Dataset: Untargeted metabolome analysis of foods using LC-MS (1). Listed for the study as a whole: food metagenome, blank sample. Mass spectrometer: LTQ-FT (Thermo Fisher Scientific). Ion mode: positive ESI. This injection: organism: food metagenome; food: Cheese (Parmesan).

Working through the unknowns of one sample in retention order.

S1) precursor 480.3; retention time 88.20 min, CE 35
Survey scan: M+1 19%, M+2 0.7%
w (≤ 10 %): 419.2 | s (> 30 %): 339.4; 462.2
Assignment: Best ion formula, uncertain: C23H47NO7P+. This scan alone may not settle the call.

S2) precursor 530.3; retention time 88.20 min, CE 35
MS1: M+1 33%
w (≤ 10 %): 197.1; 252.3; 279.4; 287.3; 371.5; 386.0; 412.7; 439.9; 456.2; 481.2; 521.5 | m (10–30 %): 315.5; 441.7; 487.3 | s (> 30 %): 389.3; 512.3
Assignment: Best ion formula, uncertain: C27H49NO7P+. The call may need more than this one scan.

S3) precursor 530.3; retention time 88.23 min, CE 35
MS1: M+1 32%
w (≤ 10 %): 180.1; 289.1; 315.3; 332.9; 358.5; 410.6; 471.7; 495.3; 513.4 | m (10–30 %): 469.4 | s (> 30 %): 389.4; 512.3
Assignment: Best ion formula, uncertain: C27H49NO7P+. The call may need more than this one scan.
